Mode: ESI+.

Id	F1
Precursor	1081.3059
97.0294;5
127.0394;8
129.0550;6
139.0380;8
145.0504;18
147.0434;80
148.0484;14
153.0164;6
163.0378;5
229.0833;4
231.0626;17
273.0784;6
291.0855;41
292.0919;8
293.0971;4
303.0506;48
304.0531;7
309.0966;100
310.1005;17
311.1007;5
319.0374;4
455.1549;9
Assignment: [M+H]+ of C48H56O28; a weak lead is CC1OC(OCC2OC(Oc3c(-c4ccc(O)c(O)c4)oc4cc(O)cc(O)c4c3=O)C(OC(=O)C=Cc3ccc(O)cc3)C(OC3OC(CO)C(O)C(O)C3O)C2O)C(O)C(OC2OC(CO)C(O)C(O)C2O)C1O or something close to it. Eluted at 255 s.
Peaks:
127.0394 C6H7O3+
129.0550 C6H9O3+
139.0380 C7H7O3+
147.0434 C9H7O2+
163.0378 C9H7O3+
291.0855 C15H15O6+
303.0506 C15H11O7+
309.0966 C15H17O7+
455.1549 C21H27O11+
Ranked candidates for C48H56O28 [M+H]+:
CC1OC(OCC2OC(Oc3c(-c4ccc(O)c(O)c4)oc4cc(O)cc(O)c4c3=O)C(OC(=O)C=Cc3ccc(O)cc3)C(OC3OC(CO)C(O)C(O)C3O)C2O)C(O)C(OC2OC(CO)C(O)C(O)C2O)C1O (10%)
not listed (90%)

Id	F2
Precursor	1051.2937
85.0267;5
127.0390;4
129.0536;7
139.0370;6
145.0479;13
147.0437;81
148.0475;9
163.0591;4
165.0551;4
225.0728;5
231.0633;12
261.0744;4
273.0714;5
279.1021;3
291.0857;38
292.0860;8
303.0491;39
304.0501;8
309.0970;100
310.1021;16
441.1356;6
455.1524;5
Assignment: C47H55O27+; most likely C47H54O27 as [M+H]+. No structure assigned. Class: Flavonoids. Eluted at 256 s.
Peaks:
127.0390 C6H7O3+
129.0536 C6H9O3+
147.0437 C9H7O2+
163.0591 C6H11O5+
231.0633 C13H11O4+
291.0857 C15H15O6+
303.0491 C15H11O7+
309.0970 C15H17O7+
441.1356 C20H25O11+
455.1524 C21H27O11+
Ranked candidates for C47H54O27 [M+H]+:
Camelliquercetiside A, CC1OC(OCC2OC(Oc3c(-c4ccc(O)c(O)c4)oc4cc(O)cc(O)c4c3=O)C(OC(=O)C=Cc3ccc(O)cc3)C(OC3OCC(O)C(O)C3O)C2O)C(O)C(OC2OC(CO)C(O)C(O)C2O)C1O (11%)
not listed (89%)

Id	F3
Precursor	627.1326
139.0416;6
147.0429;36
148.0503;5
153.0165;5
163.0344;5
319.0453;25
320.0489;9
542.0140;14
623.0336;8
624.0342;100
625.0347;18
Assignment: C30H27O15+; most likely C30H26O15 as [M+H]+. No structure assigned. Much of the strong signal is not assigned to this ion. Eluted at 257 s.

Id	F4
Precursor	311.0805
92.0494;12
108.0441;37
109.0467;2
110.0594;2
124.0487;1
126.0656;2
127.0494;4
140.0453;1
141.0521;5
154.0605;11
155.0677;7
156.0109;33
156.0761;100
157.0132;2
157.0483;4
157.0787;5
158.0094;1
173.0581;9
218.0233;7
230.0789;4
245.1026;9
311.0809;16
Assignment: Likely Sulfadimethoxine, COc1cc(NS(=O)(=O)c2ccc(N)cc2)nc(OC)n1 (C12H14N4O4S, [M+H]+). Eluted at 261 s.
Peaks:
92.0494 C6H6N+
108.0441 C6H6NO+
127.0494 C5H7N2O2+
154.0605 C6H8N3O2+
156.0109 C6H6NO2S+
156.0761 C6H10N3O2+
218.0233 C6H8N3O4S+
245.1026 C12H13N4O2+
311.0809 C12H15N4O4S+ (precursor)
Ranked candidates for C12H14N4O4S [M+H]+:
Sulfadimethoxine, COc1cc(NS(=O)(=O)c2ccc(N)cc2)nc(OC)n1 (79%)
sulphamoprine, COc1cc(OC)nc(NS(=O)(=O)c2ccc(N)cc2)n1 (9%)
Sulfadoxine, COc1ncnc(NS(=O)(=O)c2ccc(N)cc2)c1OC (5%)
not listed (7%)

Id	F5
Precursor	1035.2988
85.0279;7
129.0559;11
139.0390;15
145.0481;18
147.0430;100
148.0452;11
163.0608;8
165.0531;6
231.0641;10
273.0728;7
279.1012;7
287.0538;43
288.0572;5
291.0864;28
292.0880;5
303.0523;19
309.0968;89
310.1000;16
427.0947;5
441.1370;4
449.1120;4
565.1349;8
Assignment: [M+H]+ of C47H54O26; a weak lead is CC1OC(OCC2OC(Oc3c(-c4ccc(O)cc4)oc4cc(O)cc(O)c4c3=O)C(OC(=O)C=Cc3ccc(O)cc3)C(OC3OCC(O)C(O)C3O)C2O)C(O)C(OC2OC(CO)C(O)C(O)C2O)C1O or something close to it. Eluted at 265 s.
Peaks:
85.0279 C4H5O2+
139.0390 C7H7O3+
145.0481 C6H9O4+
147.0430 C9H7O2+
165.0531 C9H9O3+
231.0641 C13H11O4+
279.1012 C18H15O3+
287.0538 C15H11O6+
291.0864 C15H15O6+
309.0968 C15H17O7+
427.0947 C29H15O4+
Ranked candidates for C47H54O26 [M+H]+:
CC1OC(OCC2OC(Oc3c(-c4ccc(O)cc4)oc4cc(O)cc(O)c4c3=O)C(OC(=O)C=Cc3ccc(O)cc3)C(OC3OCC(O)C(O)C3O)C2O)C(O)C(OC2OC(CO)C(O)C(O)C2O)C1O (40%)
CC1OC(OCC2OC(Oc3c(-c4ccc(O)cc4)oc4cc(O)cc(O)c4c3=O)C(OC(=O)C=Cc3ccc(O)cc3)C(OC3OC(CO)C(O)C(O)C3O)C2O)C(O)C(OC2OCC(O)C(O)C2O)C1O (in silico) (4%)
not listed (56%)

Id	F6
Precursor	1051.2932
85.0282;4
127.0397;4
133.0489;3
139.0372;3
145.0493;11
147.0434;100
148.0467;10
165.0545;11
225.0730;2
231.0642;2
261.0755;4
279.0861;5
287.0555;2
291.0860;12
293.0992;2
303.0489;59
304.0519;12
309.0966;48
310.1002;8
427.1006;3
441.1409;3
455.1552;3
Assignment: C47H55O27+; most likely C47H54O27 as [M+H]+. No structure assigned. Eluted at 266 s.
Peaks:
145.0493 C6H9O4+
147.0434 C9H7O2+
165.0545 C9H9O3+
279.0861 C14H15O6+
291.0860 C15H15O6+
303.0489 C15H11O7+
309.0966 C15H17O7+
Ranked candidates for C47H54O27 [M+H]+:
Camelliquercetiside A, CC1OC(OCC2OC(Oc3c(-c4ccc(O)c(O)c4)oc4cc(O)cc(O)c4c3=O)C(OC(=O)C=Cc3ccc(O)cc3)C(OC3OCC(O)C(O)C3O)C2O)C(O)C(OC2OC(CO)C(O)C(O)C2O)C1O (11%)
not listed (89%)

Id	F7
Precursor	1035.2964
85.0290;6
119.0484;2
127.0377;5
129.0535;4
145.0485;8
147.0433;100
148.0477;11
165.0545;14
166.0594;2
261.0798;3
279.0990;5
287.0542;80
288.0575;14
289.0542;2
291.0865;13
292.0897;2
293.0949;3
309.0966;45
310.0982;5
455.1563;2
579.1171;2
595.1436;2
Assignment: [M+H]+ of C47H54O26; a weak lead is CC1OC(OCC2OC(Oc3c(-c4ccc(O)cc4)oc4cc(O)cc(O)c4c3=O)C(OC(=O)C=Cc3ccc(O)cc3)C(OC3OCC(O)C(O)C3O)C2O)C(O)C(OC2OC(CO)C(O)C(O)C2O)C1O or something close to it. Class: Flavonoids. Eluted at 271 s.
Peaks:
85.0290 C4H5O2+
127.0377 C6H7O3+
129.0535 C6H9O3+
145.0485 C6H9O4+
147.0433 C9H7O2+
165.0545 C9H9O3+
279.0990 C18H15O3+
287.0542 C15H11O6+
291.0865 C15H15O6+
309.0966 C15H17O7+
Ranked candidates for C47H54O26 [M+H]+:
CC1OC(OCC2OC(Oc3c(-c4ccc(O)cc4)oc4cc(O)cc(O)c4c3=O)C(OC(=O)C=Cc3ccc(O)cc3)C(OC3OCC(O)C(O)C3O)C2O)C(O)C(OC2OC(CO)C(O)C(O)C2O)C1O (40%)
CC1OC(OCC2OC(Oc3c(-c4ccc(O)cc4)oc4cc(O)cc(O)c4c3=O)C(OC(=O)C=Cc3ccc(O)cc3)C(OC3OC(CO)C(O)C(O)C3O)C2O)C(O)C(OC2OCC(O)C(O)C2O)C1O (in silico) (4%)
not listed (56%)

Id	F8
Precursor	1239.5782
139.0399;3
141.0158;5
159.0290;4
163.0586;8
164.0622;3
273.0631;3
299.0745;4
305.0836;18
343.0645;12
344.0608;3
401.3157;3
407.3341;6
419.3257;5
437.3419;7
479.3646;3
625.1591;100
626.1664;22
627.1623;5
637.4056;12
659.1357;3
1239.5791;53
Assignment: The ion is C59H92NaO26+. Much of the strong signal is not assigned to this ion. Eluted at 351 s.

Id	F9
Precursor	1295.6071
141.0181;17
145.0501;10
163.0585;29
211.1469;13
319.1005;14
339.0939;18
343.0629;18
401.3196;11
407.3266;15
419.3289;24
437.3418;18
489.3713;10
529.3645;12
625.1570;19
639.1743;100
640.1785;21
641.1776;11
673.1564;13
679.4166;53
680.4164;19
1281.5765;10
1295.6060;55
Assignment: Tentative composition C62H96NaO27+. Eluted at 360 s.

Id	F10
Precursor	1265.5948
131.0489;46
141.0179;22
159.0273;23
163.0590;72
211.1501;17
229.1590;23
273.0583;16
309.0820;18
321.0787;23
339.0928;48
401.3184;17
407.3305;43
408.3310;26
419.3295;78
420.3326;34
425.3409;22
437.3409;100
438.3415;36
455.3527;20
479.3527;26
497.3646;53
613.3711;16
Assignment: [M+H]+ of C63H92O26; a weak lead is CC(=O)OC1C(OC(=O)C=Cc2ccccc2)C(C)(C)CC2C3=CCC4C5(C)CCC(OC6OC(C(=O)O)C(O)C(OC7OCC(O)C(O)C7OC7OCC(O)C(O)C7O)C6OC6OC(CO)C(O)C(O)C6O)C(C)(C)C5CCC4(C)C3(C)CC(O)C21CO or something close to it. Eluted at 363 s.
Peaks:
131.0489 C9H7O+
141.0179 C6H5O4+
159.0273 C6H7O5+
163.0590 C6H11O5+
229.1590 C16H21O+
273.0583 C11H13O8+
309.0820 C11H17O10+
321.0787 C12H17O10+
339.0928 C12H19O11+
401.3184 C30H41+
407.3305 C29H43O+
419.3295 C30H43O+
425.3409 C29H45O2+
437.3409 C30H45O2+
455.3527 C30H47O3+
479.3527 C32H47O3+
497.3646 C25H53O9+

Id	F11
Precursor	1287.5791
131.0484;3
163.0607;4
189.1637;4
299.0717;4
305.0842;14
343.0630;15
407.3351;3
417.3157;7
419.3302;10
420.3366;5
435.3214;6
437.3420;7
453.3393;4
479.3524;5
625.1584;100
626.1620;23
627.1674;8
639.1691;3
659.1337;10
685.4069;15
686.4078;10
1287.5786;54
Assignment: Tentative composition C63H92NaO26+. Another ion of the same compound would help confirm this. Much of the strong signal is not assigned to this ion. Eluted at 364 s.

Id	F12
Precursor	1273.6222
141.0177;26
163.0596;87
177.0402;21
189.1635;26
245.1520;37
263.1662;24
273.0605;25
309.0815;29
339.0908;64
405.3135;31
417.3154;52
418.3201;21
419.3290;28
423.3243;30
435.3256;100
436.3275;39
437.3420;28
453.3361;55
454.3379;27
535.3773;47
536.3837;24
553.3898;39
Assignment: C62H97O27+; most likely C62H96O27 as [M+H]+. No structure assigned. Class: Prenol lipids. Eluted at 371 s.
Peaks:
141.0177 C6H5O4+
163.0596 C6H11O5+
189.1635 C14H21+
245.1520 C16H21O2+
273.0605 C11H13O8+
309.0815 C11H17O10+
339.0908 C12H19O11+
405.3135 C29H41O+
417.3154 C30H41O+
419.3290 C30H43O+
423.3243 C29H43O2+
435.3256 C30H43O2+
437.3420 C30H45O2+
453.3361 C30H45O3+
Ranked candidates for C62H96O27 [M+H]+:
Chakasaponin II, CC=C(C)C(=O)OC1C(OC(=O)C(C)=CC)C2(CO)C(CC1(C)C)C1=CCC3C4(C)CCC(OC5OC(C(=O)O)C(O)C(OC6OCC(O)C(O)C6OC6OCC(O)C(O)C6O)C5OC5OC(CO)C(O)C(O)C5O)C(C)(C)C4CCC3(C)C1(C)C(O)C2O (18%)
CC=C(C)C(=O)OC1C(OC(=O)C(C)=CC)C2(CO)C(O)CC3(C)C(=CCC4C5(C)CCC(OC6OC(C(=O)O)C(O)C(OC7OCC(O)C(O)C7OC7OCC(O)C(O)C7O)C6OC6OC(CO)C(O)C(O)C6O)C(C)(CO)C5CCC43C)C2CC1(C)C (4%)
not listed (78%)

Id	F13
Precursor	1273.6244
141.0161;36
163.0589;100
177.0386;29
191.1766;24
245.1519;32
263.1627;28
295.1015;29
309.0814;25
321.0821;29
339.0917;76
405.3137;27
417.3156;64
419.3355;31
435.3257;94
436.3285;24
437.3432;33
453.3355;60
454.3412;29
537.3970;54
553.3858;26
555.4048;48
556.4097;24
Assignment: C62H97O27+; most likely C62H96O27 as [M+H]+. No structure assigned. Class: Prenol lipids. Eluted at 373 s.
Peaks:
163.0589 C6H11O5+
177.0386 C6H9O6+
245.1519 C16H21O2+
263.1627 C16H23O3+
295.1015 C11H19O9+
309.0814 C11H17O10+
321.0821 C12H17O10+
339.0917 C12H19O11+
405.3137 C29H41O+
417.3156 C30H41O+
419.3355 C23H47O6+
435.3257 C30H43O2+
437.3432 C23H49O7+
453.3355 C30H45O3+
Ranked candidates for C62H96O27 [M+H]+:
Chakasaponin II, CC=C(C)C(=O)OC1C(OC(=O)C(C)=CC)C2(CO)C(CC1(C)C)C1=CCC3C4(C)CCC(OC5OC(C(=O)O)C(O)C(OC6OCC(O)C(O)C6OC6OCC(O)C(O)C6O)C5OC5OC(CO)C(O)C(O)C5O)C(C)(C)C4CCC3(C)C1(C)C(O)C2O (18%)
CC=C(C)C(=O)OC1C(OC(=O)C(C)=CC)C2(CO)C(O)CC3(C)C(=CCC4C5(C)CCC(OC6OC(C(=O)O)C(O)C(OC7OCC(O)C(O)C7OC7OCC(O)C(O)C7O)C6OC6OC(CO)C(O)C(O)C6O)C(C)(CO)C5CCC43C)C2CC1(C)C (4%)
not listed (78%)

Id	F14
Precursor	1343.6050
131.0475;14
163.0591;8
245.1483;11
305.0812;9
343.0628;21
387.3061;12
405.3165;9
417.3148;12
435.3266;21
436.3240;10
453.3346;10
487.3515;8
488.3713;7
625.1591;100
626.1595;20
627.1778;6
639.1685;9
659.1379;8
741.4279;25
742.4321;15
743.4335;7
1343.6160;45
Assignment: The ion is C66H96NaO27+. Another ion of the same compound would help confirm this. Much of the strong signal is not assigned to this ion. Eluted at 383 s.

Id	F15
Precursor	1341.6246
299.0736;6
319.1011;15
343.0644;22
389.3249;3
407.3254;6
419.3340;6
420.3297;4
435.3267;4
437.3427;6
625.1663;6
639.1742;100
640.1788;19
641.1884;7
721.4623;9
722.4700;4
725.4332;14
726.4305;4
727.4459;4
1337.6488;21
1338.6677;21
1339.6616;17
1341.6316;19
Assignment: Tentative composition C67H98NaO26+. Another ion of the same compound would help confirm this. Much of the strong signal is not assigned to this ion. Eluted at 396 s.

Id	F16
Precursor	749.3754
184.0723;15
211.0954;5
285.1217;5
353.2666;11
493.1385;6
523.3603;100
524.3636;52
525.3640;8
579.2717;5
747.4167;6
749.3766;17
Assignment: Tentatively the lipid SQDG 25:1;O2 (C34H62O14S, [M+Na]+). Another ion of the same compound would help confirm this. Eluted at 447 s.
Peaks:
184.0723 C9H12O4+•
211.0954 C11H15O4+
749.3766 C34H62NaO14S+ (precursor)

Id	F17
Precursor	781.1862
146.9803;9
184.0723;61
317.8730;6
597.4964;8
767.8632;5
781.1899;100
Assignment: Likely siloxane background ion. A better scan would help confirm this. Eluted at 629 s.

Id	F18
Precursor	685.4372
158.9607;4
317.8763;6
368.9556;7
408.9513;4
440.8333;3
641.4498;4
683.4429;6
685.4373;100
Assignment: Tentative composition C42H63NaO4P+. Another ion of the same compound would help confirm this. Eluted at 703 s.

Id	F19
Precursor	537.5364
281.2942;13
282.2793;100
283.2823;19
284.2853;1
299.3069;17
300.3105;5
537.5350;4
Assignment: [M+H]+ of C34H68N2O2; a weak lead is N-[2-(hexadecanoylamino)ethyl]hexadecanamide, CCCCCCCCCCCCCCCC(=O)NCCNC(=O)CCCCCCCCCCCCCCC or something close to it. Class: Fatty Acyls. Eluted at 718 s.
Peaks:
281.2942 C18H37N2+
282.2793 C18H36NO+
537.5350 C34H69N2O2+ (precursor)
Ranked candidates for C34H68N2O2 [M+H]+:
N-[2-(hexadecanoylamino)ethyl]hexadecanamide, CCCCCCCCCCCCCCCC(=O)NCCNC(=O)CCCCCCCCCCCCCCC (68%)
not listed (32%)

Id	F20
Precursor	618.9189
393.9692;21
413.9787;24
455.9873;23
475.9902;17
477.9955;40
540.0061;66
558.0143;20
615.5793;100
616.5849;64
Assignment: Likely inorganic or metal-containing ion. A better scan would help confirm this. Eluted at 738 s.

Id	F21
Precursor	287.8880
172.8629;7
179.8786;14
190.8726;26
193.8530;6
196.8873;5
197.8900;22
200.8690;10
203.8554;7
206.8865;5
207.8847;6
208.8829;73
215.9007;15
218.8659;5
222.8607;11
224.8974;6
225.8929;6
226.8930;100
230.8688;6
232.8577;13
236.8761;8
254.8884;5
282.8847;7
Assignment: Likely inorganic or metal-containing ion. Eluted at 801 s.

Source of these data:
Source given for the study: food metagenome
Acquired on: maXis
Extract: ethanol
Method: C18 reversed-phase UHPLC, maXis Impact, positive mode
Material: Black tea
Data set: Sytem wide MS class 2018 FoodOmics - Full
